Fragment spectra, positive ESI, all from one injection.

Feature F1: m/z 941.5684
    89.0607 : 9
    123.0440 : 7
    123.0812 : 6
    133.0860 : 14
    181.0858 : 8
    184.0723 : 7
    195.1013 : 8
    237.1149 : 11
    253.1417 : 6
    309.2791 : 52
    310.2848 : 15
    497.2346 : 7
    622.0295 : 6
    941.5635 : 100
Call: Low-mass fragments fit 89.0607 C4H9O2+. Commonly read as 89.0607 (polyethylene glycol unit), though other structures fit. RT 8.1 min.

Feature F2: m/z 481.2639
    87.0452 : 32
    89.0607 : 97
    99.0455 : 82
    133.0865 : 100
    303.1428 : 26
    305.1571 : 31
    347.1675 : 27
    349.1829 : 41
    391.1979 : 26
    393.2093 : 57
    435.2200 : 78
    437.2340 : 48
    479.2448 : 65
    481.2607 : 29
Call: Tentative composition C20H42NaO11+. Estimated probability 0.65. RT 4.3 min.
Candidates for C20H42O11 [M+Na]+, with the chance of each: 0.36 decaethylene glycol, OCCOCCOCCOCCOCCOCCOCCOCCOCCOCCO; 0.64 something else
Fragment ions: 87.0452 C4H7O2+; 89.0607 C4H9O2+; 99.0455 C5H7O2+; 133.0865 C6H13O3+; 303.1428 C12H24NaO7+; 305.1571 C12H26NaO7+; 347.1675 C14H28NaO8+; 393.2093 C16H34NaO9+; 435.2200 C18H36NaO10+; 481.2607 precursor

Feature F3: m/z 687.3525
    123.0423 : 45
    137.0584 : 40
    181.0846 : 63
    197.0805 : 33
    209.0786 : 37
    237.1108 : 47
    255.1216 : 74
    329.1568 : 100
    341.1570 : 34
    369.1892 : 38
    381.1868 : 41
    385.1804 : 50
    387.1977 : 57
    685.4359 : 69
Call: No annotation. RT 11.9 min.

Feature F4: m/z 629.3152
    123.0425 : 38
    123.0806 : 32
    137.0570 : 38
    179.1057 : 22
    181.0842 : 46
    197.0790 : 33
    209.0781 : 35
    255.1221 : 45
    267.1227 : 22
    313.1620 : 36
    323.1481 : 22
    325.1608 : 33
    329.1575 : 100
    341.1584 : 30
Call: Unknown. RT 11.7 min.

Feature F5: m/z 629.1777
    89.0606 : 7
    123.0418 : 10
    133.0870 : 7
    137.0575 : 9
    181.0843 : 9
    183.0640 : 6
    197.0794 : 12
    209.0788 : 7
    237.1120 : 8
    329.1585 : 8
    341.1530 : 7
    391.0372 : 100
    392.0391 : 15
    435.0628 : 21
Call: Low-mass fragments fit 89.0606 C4H9O2+. RT 6.8 min.

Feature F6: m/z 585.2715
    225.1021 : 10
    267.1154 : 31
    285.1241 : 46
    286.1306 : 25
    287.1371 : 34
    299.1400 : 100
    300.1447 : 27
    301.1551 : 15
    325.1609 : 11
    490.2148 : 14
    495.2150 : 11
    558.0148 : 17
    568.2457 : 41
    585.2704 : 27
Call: Tentative composition C33H37N4O6+. Estimated probability 0.69. RT 4.4 min.
Candidates for C33H36N4O6 [M+H]+, with the chance of each: 0.14 C=CC1=C(C)C(=O)NC1=Cc1[nH]c(Cc2[nH]c(C=C3N=C4OCCC4=C3C)c(C)c2CCC(=O)O)c(CCC(=O)O)c1C; 0.13 C=C=c1c(C)c(O)[nH]c1=Cc1[nH]c(Cc2[nH]c(C=c3[nH]c(O)c(C)c3=C=C)c(C)c2CCC(=O)O)c(CCC(=O)O)c1C; 0.11 Lumirubin, C=CC1=C(C)C(=Cc2[nH]c(CC3=C(CCC(=O)O)C4(C)CC=C5C(=CC4=N3)NC(=O)C5C)c(CCC(=O)O)c2C)NC1=O; 0.04 CC=C1C(=Cc2[nH]c(C=c3[nH]c4c(c3CCC(=O)O)CCC3=C(CC)C(=O)N=C3C=4)c(CCC(=O)O)c2C)NC(=O)C1C; 0.58 something else
Fragment ions: 225.1021 C11H15NO4+•; 267.1154 C16H15N2O2+; 285.1241 C16H17N2O3+; 286.1306 C13H20NO6+; 287.1371 C11H19N4O5+; 299.1400 C17H19N2O3+; 301.1551 C17H21N2O3+; 325.1609 C24H21O+; 490.2148 C31H28N3O3+; 495.2150 C30H29N3O4+•; 568.2457 C33H34N3O6+; 585.2704 precursor

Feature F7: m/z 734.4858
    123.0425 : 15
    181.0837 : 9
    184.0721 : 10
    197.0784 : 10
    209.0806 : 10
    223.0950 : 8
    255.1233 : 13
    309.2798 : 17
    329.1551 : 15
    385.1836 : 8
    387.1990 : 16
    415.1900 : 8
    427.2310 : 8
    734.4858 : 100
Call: No confident match or formula. RT 11.7 min.

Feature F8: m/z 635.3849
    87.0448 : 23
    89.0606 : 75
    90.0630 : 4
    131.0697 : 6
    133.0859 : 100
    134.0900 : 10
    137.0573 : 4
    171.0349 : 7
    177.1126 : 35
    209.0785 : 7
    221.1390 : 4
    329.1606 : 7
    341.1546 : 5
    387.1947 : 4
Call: Likely HO-PEG14-OH, OCCOCCOCCOCCOCCOCCOCCOCCOCCOCCOCCOCCOCCOCCO (C28H58O15, [M+H]+). Estimated probability 0.80. RT 4.0 min.
Candidates for C28H58O15 [M+H]+, with the chance of each: 0.80 HO-PEG14-OH, OCCOCCOCCOCCOCCOCCOCCOCCOCCOCCOCCOCCOCCOCCO; 0.20 something else
Fragment ions: 87.0448 C4H7O2+; 89.0606 C4H9O2+ (piece *CCOCCO); 133.0859 C6H13O3+ (piece *CCOCCOCCO); 177.1126 C8H17O4+ (piece *CCOCCOCCOCCO); 221.1390 C10H21O5+ (piece *CCOCCOCCOCCOCCO); 329.1606 C16H25O7+

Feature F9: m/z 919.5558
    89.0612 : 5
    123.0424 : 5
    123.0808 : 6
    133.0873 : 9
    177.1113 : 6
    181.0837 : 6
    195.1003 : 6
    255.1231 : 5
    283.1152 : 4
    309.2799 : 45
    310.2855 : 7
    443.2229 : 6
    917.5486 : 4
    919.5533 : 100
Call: Low-mass fragments fit 133.0873 C6H13O3+, 89.0612 C4H9O2+. Commonly read as 133.0873 (polyethylene glycol unit), though other structures fit. RT 8.0 min.

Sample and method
Species named by the depositors: Homo sapiens
Acquired on: maXis
Preparation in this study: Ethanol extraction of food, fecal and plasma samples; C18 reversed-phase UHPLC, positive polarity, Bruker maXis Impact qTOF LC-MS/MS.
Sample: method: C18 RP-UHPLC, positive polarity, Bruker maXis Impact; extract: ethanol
Data set: CIAO C18-LC-MS/MS Positive Polarity
Keywords: fecal, plasma, food
